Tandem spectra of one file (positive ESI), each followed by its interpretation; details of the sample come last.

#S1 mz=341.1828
70.066:999[C4H8N+] 98.060:95[C5H8NO+] 126.055:118[C6H8NO2+] 130.050:115[C5H8NO3+] 147.077:552[C5H11N2O3+] 195.113:92[C10H15N2O2+] 227.103:69[C10H15N2O4+] 244.129:998[C10H18N3O4+ (C5H7NO lost)] 244.155:39 245.133:71 341.183:605[C15H25N4O5+ (precursor)]
Call: Tentatively Pro-Pro-Gln, NC(=O)CCC(NC(=O)C1CCCN1C(=O)C1CCCN1)C(=O)O or a related isomer (C15H24N4O5, [M+H]+). Class: Polypeptides. Estimated probability 0.53. RT 42 s.
Candidates for C15H24N4O5 [M+H]+, with the chance of each: Pro-Pro-Gln, NC(=O)CCC(NC(=O)C1CCCN1C(=O)C1CCCN1)C(=O)O, p=0.43 | other, p=0.57

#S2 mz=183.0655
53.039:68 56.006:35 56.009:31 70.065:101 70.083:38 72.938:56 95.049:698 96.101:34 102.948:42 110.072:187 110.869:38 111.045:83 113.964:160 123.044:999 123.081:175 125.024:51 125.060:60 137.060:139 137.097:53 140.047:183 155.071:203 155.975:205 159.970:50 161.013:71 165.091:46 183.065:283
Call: Losses from the precursor: CO to 155.071, CH2O2 to 137.060, C2H4O2 to 123.044. By mass alone: 155.071 C8H11O3+, 125.060 C7H9O2+, 125.024 C6H5O3+, 123.081 C8H11O+, 123.044 C7H7O2+, 111.045 C6H7O2+, 110.072 C5H8N3+, 95.049 C6H7O+, 53.039 C4H5+. Often a marker: 110.072 (histidine immonium); isomers are possible. RT 162 s.

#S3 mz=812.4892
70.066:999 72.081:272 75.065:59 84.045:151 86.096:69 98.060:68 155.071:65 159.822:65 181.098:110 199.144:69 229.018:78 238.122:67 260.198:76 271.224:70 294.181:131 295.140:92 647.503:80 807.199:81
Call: By mass alone: 155.071 C8H11O3+, 98.060 C5H8NO+, 86.096 C5H12N+, 84.045 C4H6NO+, 72.081 C4H10N+, 70.066 C4H8N+. Often a marker: 84.045 (glutamate or glutamine fragment), 70.066 (proline immonium); isomers are possible. RT 177 s.

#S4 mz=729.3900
70.066:999[C4H8N+] 84.045:60[C4H6NO+] 98.060:551[C5H8NO+] 101.071:80[C4H9N2O+] 115.087:100[C5H11N2O+] 126.055:550[C6H8NO2+] 167.118:123[C9H15N2O+] 195.113:234[C10H15N2O2+] 198.124:100[C9H16N3O2+] 226.119:544[C10H16N3O3+] 227.103:119[C10H15N2O4+] 244.130:56[C10H18N3O4+] 323.172:82 341.183:122 438.235:270[C20H32N5O6+] 535.291:121
Call: Likely formula C35H52N8O9 ([M+H]+, ion C35H53N8O9+). Class: Polypeptides. Estimated probability 0.89. RT 193 s.
Candidates for C35H52N8O9 [M+H]+, with the chance of each: NC(=O)CCC(NC(=O)C1CCCN1C(=O)C1CCCN1C(=O)C1CCCN1C(=O)C1CCCN1C(=O)C1CCCN1)C(=O)N1CCCC1C(=O)O (in silico), p=0.15 | other, p=0.85

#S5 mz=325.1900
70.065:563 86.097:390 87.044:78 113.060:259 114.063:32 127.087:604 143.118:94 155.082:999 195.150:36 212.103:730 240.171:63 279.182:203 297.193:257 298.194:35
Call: By mass alone: 155.082 C7H11N2O2+, 143.118 C7H15N2O+, 127.087 C6H11N2O+, 113.060 C6H9O2+, 87.044 C4H7O2+, 86.097 C5H12N+, 70.065 C4H8N+. Often a marker: 86.097 (leucine or isoleucine immonium), 70.065 (proline immonium); isomers are possible. RT 198 s.

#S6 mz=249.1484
59.050:43[C3H7O+] 73.994:26 81.034:49[C5H5O+] 81.070:31[C6H9+] 84.960:133 87.044:52[C4H7O2+] 95.049:168[C6H7O+] 95.085:37[C7H11+] 101.060:35[C5H9O2+] 105.071:33[C8H9+] 107.086:40[C8H11+] 109.029:47[C6H5O2+] 123.044:229[C7H7O2+] 125.060:28[C7H9O2+] 137.060:50[C8H9O2+] 161.061:47[C10H9O2+ (C5H12O lost)] 189.056:41 192.911:123 221.082:47 249.148:999[C15H21O3+ (precursor)]
Call: Best ion formula, uncertain: C15H21O3+. Estimated probability 0.76. RT 283 s.

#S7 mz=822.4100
59.050:65[C3H7O+] 72.970:49 81.034:234[C5H5O+] 83.049:42[C5H7O+] 87.045:65[C4H7O2+] 95.050:95[C6H7O+] 97.028:59[C5H5O2+] 99.045:212[C5H7O2+] 109.028:53[C6H5O2+] 111.044:102[C6H7O2+] 113.060:72[C6H9O2+] 125.060:78[C7H9O2+] 141.055:89[C7H9O3+] 155.070:999[C8H11O3+] 173.081:114[C8H13O4+] 199.096:65[C10H15O4+] 332.240:67 338.406:49 453.109:61[C13H25O17+] 496.319:50 650.550:60 659.290:60[C31H47O15+] 745.292:62
Call: Best ion formula, uncertain: C38H64NO18+. Estimated probability 0.51. RT 290 s.

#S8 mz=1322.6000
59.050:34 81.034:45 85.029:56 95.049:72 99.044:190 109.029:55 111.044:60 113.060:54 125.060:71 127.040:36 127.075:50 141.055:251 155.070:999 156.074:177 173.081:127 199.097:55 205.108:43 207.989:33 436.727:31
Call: By mass alone: 155.070 C8H11O3+, 141.055 C7H9O3+, 125.060 C7H9O2+, 113.060 C6H9O2+, 111.044 C6H7O2+, 109.029 C6H5O2+, 99.044 C5H7O2+, 95.049 C6H7O+, 85.029 C4H5O2+. RT 309 s.

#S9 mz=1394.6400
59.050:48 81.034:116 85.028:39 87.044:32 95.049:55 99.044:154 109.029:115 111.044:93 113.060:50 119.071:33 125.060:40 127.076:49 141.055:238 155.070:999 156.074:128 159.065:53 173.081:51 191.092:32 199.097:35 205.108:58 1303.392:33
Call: By mass alone: 155.070 C8H11O3+, 141.055 C7H9O3+, 113.060 C6H9O2+, 111.044 C6H7O2+, 109.029 C6H5O2+, 99.044 C5H7O2+, 95.049 C6H7O+, 81.034 C5H5O+. RT 309 s.

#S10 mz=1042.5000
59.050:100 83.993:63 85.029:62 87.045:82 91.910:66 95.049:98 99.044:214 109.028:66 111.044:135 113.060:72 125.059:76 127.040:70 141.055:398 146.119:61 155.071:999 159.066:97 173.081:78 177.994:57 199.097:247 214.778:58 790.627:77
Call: By mass alone: 173.081 C8H13O4+, 155.071 C8H11O3+, 141.055 C7H9O3+, 113.060 C6H9O2+, 111.044 C6H7O2+, 109.028 C6H5O2+, 99.044 C5H7O2+, 95.049 C6H7O+, 87.045 C4H7O2+, 85.029 C4H5O2+, 59.050 C3H7O+. RT 310 s.

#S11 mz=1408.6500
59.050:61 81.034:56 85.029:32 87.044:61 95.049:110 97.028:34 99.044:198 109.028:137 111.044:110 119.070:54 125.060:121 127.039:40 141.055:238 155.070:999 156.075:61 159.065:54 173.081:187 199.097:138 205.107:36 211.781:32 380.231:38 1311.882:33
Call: By mass alone: 155.070 C8H11O3+, 141.055 C7H9O3+, 125.060 C7H9O2+, 119.070 C5H11O3+, 111.044 C6H7O2+, 109.028 C6H5O2+, 99.044 C5H7O2+, 95.049 C6H7O+, 87.044 C4H7O2+, 81.034 C5H5O+, 59.050 C3H7O+. RT 324 s.

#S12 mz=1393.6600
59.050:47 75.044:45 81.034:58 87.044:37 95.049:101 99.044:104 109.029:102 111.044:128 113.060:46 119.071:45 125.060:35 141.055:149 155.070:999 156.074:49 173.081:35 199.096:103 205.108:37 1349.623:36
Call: By mass alone: 155.070 C8H11O3+, 141.055 C7H9O3+, 111.044 C6H7O2+, 109.029 C6H5O2+, 99.044 C5H7O2+, 95.049 C6H7O+, 81.034 C5H5O+. RT 347 s.

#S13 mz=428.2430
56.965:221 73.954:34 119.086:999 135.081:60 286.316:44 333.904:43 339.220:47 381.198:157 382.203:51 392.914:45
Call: Tentative formulas, best first: C25H34NO5+ (score 0.26, explains 50%). By mass alone: 135.081 C9H11O+, 119.086 C9H11+. RT 396 s.

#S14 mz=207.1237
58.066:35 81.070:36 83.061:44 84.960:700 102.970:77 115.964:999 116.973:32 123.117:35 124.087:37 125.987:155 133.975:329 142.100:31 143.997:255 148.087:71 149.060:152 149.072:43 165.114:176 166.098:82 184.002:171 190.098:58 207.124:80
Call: Best ion formula, uncertain: C10H15N4O+. The call may need more than this one scan. Much of the strong signal is not assigned to this ion. RT 435 s.

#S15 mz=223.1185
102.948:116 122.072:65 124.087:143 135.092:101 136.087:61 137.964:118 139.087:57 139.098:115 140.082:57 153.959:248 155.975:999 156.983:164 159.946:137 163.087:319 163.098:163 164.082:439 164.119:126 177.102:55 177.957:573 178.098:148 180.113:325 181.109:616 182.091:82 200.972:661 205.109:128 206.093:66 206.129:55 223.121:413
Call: Losses from the precursor: H2O to 205.109, C2H2O to 181.109, HNCO to 180.113, C2H4O2 to 163.098. By mass alone: 140.082 C6H10N3O+, 139.098 C6H11N4+, 139.087 C7H11N2O+, 136.087 C7H10N3+, 135.092 C8H11N2+, 124.087 C6H10N3+. RT 705 s.

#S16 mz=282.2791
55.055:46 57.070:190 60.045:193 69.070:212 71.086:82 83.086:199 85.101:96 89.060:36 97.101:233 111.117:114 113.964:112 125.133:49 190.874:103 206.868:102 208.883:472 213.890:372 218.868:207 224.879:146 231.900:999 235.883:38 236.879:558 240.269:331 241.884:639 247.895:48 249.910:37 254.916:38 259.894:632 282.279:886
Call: The ion is C18H36NO+. This scan alone may not settle the call. Much of the strong signal is not assigned to this ion. RT 710 s.

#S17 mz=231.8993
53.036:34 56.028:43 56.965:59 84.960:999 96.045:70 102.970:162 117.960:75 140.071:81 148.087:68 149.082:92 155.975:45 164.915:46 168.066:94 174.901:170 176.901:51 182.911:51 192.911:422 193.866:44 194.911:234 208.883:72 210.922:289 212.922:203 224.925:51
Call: Likely inorganic or metal-containing ion. Estimated probability 0.80. RT 714 s.

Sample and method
Organism: Homo sapiens
MS platform: Q Exactive
Preparation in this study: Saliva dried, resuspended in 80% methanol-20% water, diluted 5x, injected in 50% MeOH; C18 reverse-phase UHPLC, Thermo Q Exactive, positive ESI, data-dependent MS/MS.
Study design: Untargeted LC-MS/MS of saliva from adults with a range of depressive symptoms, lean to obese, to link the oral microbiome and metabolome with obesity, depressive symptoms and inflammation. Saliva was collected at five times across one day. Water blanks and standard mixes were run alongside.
Time: 16:00 h
Extract: 80% methanol
Material: saliva
Study: SEED - Saliva Dataset
Keywords: saliva, human, SEED
